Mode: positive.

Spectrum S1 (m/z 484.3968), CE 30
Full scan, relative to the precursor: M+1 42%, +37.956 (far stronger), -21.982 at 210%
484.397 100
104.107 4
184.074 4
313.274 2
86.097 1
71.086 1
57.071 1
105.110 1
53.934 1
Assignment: Fragments with one fitting formula: 104.107 C5H14NO+, 86.097 C5H12N+, 71.086 C5H11+. Often a marker: 104.107 (choline); isomers are possible. Candidate ion formulas, none certain: C26H55NNaO5+ (score 0.12, explains 75%). It comes off at 13.4 min.

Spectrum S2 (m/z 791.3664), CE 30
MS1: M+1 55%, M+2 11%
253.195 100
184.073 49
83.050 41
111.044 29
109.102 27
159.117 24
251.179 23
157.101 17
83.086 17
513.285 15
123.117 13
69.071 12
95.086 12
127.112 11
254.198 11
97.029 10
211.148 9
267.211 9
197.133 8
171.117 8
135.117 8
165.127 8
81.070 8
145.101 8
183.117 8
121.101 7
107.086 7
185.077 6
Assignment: Fragments with one fitting formula: 159.117 C12H15+, 157.101 C12H13+, 123.117 C9H15+, 111.044 C6H7O2+, 109.102 C8H13+, 83.086 C6H11+, 83.050 C5H7O+, 69.071 C5H9+. It comes off at 13.5 min.

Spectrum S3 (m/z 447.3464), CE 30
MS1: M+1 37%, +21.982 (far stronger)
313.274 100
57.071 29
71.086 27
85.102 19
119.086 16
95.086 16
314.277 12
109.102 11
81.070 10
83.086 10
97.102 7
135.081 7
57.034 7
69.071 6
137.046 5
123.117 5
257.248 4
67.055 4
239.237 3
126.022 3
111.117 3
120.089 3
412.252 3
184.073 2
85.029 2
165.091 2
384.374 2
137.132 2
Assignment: Tentative composition C28H47O4+. (p = 0.55). It comes off at 13.6 min.

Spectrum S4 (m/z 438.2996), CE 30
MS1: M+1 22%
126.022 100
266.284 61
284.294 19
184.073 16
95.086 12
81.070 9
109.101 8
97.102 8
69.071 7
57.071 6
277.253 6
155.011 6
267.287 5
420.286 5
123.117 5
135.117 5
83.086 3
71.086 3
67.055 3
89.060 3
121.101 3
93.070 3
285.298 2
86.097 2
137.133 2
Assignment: Ion formula C21H45NO6P+; adduct and structure open. Class: Glycerophospholipids. (p = 0.99). It comes off at 13.4 min.

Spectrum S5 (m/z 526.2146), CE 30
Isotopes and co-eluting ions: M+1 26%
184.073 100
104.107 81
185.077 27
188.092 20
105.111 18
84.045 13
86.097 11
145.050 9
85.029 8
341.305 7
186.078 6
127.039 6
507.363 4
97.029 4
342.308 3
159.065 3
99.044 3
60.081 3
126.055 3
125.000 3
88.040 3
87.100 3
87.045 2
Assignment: Fragments with one fitting formula: 127.039 C6H7O3+, 104.107 C5H14NO+, 86.097 C5H12N+, 85.029 C4H5O2+, 84.045 C4H6NO+. Often a marker: 104.107 (choline); isomers are possible. It comes off at 13.5 min.

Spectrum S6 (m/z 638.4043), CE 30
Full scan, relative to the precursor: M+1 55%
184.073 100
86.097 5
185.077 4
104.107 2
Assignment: A weak lead: PC 23:1;O2, C31H60NO10P, [M+H]+. (p = 0.63). It comes off at 13.7 min.

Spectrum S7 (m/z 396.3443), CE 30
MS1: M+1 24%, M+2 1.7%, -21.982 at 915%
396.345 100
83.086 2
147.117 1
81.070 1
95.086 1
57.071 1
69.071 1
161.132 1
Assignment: Tentative composition C22H47NNaO3+. This ion alone may not settle the call. (p = 0.80). It comes off at 13.4 min.

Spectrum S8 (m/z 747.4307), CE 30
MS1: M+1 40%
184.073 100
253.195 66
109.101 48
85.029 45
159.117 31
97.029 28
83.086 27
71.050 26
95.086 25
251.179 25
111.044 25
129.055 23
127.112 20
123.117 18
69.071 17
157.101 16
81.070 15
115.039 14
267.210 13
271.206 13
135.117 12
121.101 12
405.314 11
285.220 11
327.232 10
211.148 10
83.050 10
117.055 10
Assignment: Fragments with one fitting formula: 159.117 C12H15+, 111.044 C6H7O2+, 109.101 C8H13+, 97.029 C5H5O2+, 95.086 C7H11+, 85.029 C4H5O2+, 83.086 C6H11+, 71.050 C4H7O+. Candidate ion formulas, none certain: C41H63O12+ (score 0.81, explains 100%). If right, neutral C41H62O12, [M+H]+. It comes off at 13.5 min.

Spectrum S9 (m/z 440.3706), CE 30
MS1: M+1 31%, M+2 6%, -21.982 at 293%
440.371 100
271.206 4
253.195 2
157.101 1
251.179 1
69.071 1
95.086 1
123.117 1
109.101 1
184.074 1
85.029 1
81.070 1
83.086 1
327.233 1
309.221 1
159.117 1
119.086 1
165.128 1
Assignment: Ion formula C24H51NNaO4+; adduct and structure open. This ion alone may not settle the call. It comes off at 13.5 min.

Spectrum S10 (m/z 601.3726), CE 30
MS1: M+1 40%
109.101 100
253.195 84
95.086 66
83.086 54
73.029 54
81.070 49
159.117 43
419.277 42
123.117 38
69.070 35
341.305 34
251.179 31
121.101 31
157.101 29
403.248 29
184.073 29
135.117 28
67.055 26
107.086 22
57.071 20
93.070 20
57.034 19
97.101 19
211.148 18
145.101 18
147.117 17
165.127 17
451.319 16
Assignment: Fragments with one fitting formula: 159.117 C12H15+, 123.117 C9H15+, 109.101 C8H13+, 95.086 C7H11+, 83.086 C6H11+, 81.070 C6H9+, 73.029 C3H5O2+, 69.070 C5H9+. It comes off at 13.5 min.

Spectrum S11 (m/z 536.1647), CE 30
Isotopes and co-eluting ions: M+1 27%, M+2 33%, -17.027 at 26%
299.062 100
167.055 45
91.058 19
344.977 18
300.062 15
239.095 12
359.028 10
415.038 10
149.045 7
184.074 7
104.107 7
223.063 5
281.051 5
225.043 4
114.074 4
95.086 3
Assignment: Reads as siloxane background ion. (p = 0.95). It comes off at 13.6 min.

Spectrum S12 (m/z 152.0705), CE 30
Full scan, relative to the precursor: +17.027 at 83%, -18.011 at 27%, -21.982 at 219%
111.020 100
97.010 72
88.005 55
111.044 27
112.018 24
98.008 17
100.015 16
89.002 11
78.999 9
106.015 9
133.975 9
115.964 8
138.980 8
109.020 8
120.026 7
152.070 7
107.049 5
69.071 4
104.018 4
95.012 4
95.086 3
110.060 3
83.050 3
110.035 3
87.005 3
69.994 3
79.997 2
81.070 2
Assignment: Tentative composition C8H10NO2+. Much of the strong signal is not assigned to this ion. It comes off at 13.6 min.

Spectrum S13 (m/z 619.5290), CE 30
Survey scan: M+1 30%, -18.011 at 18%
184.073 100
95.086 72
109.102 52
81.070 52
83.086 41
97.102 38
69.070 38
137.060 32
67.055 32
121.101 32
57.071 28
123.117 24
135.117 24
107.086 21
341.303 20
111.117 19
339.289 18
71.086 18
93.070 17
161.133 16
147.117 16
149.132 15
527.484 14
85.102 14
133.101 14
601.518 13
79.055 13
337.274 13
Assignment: Fragments with one fitting formula: 121.101 C9H13+, 109.102 C8H13+, 97.102 C7H13+, 95.086 C7H11+, 83.086 C6H11+, 81.070 C6H9+, 69.070 C5H9+, 67.055 C5H7+. It comes off at 13.6 min.

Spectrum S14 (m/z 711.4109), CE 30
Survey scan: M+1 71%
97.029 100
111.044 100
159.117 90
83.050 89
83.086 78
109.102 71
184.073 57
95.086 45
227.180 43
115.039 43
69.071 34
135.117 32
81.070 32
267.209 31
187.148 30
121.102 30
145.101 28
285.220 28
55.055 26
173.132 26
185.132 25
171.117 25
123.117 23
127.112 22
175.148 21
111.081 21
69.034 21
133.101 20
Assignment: Fragments with one fitting formula: 159.117 C12H15+, 115.039 C5H7O3+, 111.044 C6H7O2+, 109.102 C8H13+, 97.029 C5H5O2+, 95.086 C7H11+, 83.086 C6H11+, 83.050 C5H7O+. It comes off at 13.6 min.

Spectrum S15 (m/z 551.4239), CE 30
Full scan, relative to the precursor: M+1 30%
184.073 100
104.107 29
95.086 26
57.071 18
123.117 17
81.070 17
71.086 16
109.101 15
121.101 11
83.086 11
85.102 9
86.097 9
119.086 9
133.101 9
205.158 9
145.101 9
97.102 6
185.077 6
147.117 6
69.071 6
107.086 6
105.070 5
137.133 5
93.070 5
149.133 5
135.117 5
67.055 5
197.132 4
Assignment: Fragments with one fitting formula: 123.117 C9H15+, 121.101 C9H13+, 109.101 C8H13+, 104.107 C5H14NO+, 95.086 C7H11+, 83.086 C6H11+, 81.070 C6H9+, 71.086 C5H11+. Often a marker: 104.107 (choline); isomers are possible. It comes off at 13.7 min.

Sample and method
Sample origin: Mus musculus
MS platform: Thermo Q Exactive Orbitrap
Treatment: sham surgery
Method: positive mode
Material: kidney
Time: day 21 after surgery
Strain: C57BL/6
Sample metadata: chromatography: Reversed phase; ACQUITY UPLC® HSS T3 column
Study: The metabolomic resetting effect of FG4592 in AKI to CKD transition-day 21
